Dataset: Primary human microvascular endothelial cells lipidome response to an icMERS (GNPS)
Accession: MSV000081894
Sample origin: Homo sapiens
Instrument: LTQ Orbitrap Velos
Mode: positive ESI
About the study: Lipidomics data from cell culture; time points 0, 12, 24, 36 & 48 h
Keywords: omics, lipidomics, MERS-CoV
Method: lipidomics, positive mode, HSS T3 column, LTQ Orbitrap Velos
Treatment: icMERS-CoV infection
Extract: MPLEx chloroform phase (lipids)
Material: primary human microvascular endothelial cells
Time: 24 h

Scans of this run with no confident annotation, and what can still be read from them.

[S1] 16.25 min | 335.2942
95.0853, 42 C7H11+
109.1011, 47 C8H13+
121.1011, 16 C9H13+
123.1168, 34 C9H15+
135.1171, 14 C10H15+
137.1324, 18 C10H17+ (C12H22O2 lost)
149.0599, 18
149.1326, 12 C11H17+ (C11H22O2 lost)
317.2838, 21 C22H37O+ (H2O lost)
335.2933, 100 C22H39O2+ (precursor)
Result: A weak lead: FA 22:3, C22H38O2, [M+H]+.

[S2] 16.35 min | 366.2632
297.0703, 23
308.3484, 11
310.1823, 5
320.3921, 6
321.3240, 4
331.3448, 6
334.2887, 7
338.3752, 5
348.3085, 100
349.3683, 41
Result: Best ion formula, uncertain: C21H36NO4+. Some main peaks are unassigned, so the spectrum may be mixed.

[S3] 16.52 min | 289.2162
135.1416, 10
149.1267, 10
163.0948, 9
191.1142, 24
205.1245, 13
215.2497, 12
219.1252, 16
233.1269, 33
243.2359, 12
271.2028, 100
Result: The ion is C19H29O2+. A better scan would help confirm this. Some main peaks are unassigned, so the spectrum may be mixed.

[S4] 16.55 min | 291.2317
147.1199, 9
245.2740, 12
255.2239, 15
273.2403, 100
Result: The ion is C19H31O2+. A better scan would help confirm this. Some main peaks are unassigned, so the spectrum may be mixed.

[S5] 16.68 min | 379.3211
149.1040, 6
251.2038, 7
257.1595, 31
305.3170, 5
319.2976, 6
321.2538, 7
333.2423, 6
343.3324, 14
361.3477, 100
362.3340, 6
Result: The ion is C24H43O3+. A better scan would help confirm this. Some main peaks are unassigned, so the spectrum may be mixed.

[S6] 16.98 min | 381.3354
95.0852, 40 C7H11+
109.1011, 100 C8H13+
121.1010, 26 C9H13+
123.1168, 64 C9H15+
137.0961, 30 C9H13O+
137.1325, 32 C10H17+
151.1481, 47 C11H19+
163.1482, 28 C12H19+
191.1795, 26 C14H23+ (C10H22O3 lost)
363.3256, 67 C24H43O2+ (H2O lost)
Result: C24H45O3+; most likely C24H44O3 as [M+H]+. No structure assigned.

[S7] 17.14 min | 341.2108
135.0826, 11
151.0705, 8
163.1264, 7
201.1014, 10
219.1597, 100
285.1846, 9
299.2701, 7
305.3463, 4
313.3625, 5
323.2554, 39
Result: The ion is C22H29O3+. A better scan would help confirm this. Some main peaks are unassigned, so the spectrum may be mixed.

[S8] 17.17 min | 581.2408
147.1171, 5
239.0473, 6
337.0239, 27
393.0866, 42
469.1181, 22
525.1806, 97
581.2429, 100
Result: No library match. Candidate ion formulas, none certain: C23H42NaO15+, score 0.36. Precursor loses C4H8 to 525.1806.
